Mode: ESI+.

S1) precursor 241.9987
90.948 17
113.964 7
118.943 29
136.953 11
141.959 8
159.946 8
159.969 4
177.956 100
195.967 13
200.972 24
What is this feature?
Reads as inorganic or metal-containing ion. (p = 0.80). RT = 23 s

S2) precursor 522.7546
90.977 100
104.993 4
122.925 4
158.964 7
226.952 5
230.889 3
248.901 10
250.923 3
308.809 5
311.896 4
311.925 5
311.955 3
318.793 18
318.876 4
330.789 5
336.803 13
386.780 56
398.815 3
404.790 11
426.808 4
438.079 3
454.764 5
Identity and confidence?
Reads as inorganic or metal-containing ion. (p = 0.80). RT = 52 s

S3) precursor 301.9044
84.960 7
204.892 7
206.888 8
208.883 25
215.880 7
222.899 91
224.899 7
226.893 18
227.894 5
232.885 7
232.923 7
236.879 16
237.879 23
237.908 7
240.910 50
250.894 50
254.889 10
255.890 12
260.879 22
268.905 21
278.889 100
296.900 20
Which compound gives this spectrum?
Reads as inorganic or metal-containing ion. (p = 0.80). RT = 50 s

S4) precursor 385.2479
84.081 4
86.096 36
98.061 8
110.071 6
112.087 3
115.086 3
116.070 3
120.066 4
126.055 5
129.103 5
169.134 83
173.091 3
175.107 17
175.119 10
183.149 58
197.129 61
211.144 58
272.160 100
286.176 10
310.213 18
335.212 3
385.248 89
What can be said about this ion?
By mass alone: 126.055 C6H8NO2+, 110.071 C5H8N3+, 98.061 C5H8NO+, 86.096 C5H12N+. Possible markers: 86.096 (leucine or isoleucine immonium). No formula scored well. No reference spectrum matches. RT = 58 s

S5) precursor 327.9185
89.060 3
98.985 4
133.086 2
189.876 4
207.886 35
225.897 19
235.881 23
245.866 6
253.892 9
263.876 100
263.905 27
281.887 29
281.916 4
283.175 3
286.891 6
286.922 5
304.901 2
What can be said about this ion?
Reads as inorganic or metal-containing ion. (p = 0.80). RT = 21 s

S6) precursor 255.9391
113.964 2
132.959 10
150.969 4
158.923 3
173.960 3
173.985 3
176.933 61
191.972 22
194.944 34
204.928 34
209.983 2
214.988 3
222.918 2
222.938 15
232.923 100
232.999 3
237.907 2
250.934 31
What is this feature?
Reads as inorganic or metal-containing ion. (p = 0.80). RT = 49 s

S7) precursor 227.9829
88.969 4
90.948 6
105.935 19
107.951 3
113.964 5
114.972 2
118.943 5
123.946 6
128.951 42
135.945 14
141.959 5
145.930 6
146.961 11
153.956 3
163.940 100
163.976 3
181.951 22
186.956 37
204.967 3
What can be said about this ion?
Reads as inorganic or metal-containing ion. (p = 0.80). RT = 28 s

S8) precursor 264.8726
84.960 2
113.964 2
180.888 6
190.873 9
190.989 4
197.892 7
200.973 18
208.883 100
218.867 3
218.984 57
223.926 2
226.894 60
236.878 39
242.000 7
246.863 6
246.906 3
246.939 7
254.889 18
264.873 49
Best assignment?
Reads as inorganic or metal-containing ion. (p = 0.80). RT = 50 s

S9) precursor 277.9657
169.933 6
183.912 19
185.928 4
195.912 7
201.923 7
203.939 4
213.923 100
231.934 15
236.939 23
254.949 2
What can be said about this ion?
Reads as inorganic or metal-containing ion. (p = 0.80). RT = 23 s

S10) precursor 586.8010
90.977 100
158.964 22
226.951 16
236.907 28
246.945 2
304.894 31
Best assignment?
Reads as inorganic or metal-containing ion. (p = 0.65). RT = 53 s

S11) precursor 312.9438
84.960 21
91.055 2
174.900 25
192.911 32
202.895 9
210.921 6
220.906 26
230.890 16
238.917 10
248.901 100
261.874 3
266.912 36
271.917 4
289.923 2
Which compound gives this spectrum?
Reads as inorganic or metal-containing ion. (p = 0.80). RT = 21 s

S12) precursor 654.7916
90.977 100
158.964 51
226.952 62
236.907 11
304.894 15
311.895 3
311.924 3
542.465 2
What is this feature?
Reads as inorganic or metal-containing ion. (p = 0.65). RT = 54 s

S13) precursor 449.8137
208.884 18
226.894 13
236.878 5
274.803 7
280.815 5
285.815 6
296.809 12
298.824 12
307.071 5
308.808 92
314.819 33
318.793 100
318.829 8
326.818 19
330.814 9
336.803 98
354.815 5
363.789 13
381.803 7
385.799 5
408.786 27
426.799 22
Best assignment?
Reads as inorganic or metal-containing ion. (p = 0.80). RT = 23 s

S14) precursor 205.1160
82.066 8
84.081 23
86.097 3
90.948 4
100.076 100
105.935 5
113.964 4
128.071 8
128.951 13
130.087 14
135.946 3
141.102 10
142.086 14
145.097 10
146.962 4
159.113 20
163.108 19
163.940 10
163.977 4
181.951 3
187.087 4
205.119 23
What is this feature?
By mass alone: 163.108 C6H15N2O3+. No formula scored well. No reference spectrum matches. RT = 58 s

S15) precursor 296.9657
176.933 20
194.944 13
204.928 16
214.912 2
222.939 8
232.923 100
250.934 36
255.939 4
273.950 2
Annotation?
Reads as inorganic or metal-containing ion. (p = 0.80). RT = 48 s

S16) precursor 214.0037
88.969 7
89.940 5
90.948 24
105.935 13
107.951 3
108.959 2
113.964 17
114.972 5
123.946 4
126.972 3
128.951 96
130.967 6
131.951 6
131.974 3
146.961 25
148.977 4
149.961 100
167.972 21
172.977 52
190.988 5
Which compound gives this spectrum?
Reads as inorganic or metal-containing ion. (p = 0.80). RT = 28 s

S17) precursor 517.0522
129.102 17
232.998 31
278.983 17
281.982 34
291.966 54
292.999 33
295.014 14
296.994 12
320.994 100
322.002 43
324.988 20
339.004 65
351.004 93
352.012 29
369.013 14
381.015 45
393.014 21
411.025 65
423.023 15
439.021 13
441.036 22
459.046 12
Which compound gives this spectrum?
By mass alone: 129.102 C6H13N2O+. No formula scored well. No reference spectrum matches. RT = 56 s

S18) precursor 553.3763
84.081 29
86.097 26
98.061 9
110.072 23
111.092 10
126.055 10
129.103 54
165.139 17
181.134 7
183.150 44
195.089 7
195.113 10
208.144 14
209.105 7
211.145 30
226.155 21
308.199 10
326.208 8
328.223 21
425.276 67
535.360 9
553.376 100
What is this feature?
By mass alone: 165.139 C10H17N2+, 129.103 C6H13N2O+, 110.072 C5H8N3+, 86.097 C5H12N+, 84.081 C5H10N+. Possible markers: 110.072 (histidine immonium), 86.097 (leucine or isoleucine immonium), 84.081 (lysine or pipecolate immonium). No formula scored well. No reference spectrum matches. RT = 59 s

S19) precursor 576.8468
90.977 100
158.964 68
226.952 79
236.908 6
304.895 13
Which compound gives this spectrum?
Reads as inorganic or metal-containing ion. (p = 0.80). RT = 53 s

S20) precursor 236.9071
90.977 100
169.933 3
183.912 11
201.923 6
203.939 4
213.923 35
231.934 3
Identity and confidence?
Reads as inorganic or metal-containing ion. (p = 0.80). RT = 56 s

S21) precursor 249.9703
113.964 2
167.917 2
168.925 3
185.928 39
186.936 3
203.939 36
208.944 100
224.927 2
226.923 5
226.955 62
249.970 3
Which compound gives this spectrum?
Reads as inorganic or metal-containing ion. (p = 0.80). RT = 22 s

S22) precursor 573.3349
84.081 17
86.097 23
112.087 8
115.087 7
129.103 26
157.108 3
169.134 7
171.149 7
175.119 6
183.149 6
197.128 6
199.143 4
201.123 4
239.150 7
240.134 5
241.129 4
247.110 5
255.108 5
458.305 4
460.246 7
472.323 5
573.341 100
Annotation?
By mass alone: 129.103 C6H13N2O+, 115.087 C5H11N2O+, 112.087 C5H10N3+, 86.097 C5H12N+, 84.081 C5H10N+. Possible markers: 86.097 (leucine or isoleucine immonium), 84.081 (lysine or pipecolate immonium). No formula scored well. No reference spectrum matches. RT = 58 s

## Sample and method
Organism: Escherichia coli
MS platform: Q Exactive
This injection: treatment: domoic acid; method: with iron addition; strain: Nissle; material: culture extract
Project: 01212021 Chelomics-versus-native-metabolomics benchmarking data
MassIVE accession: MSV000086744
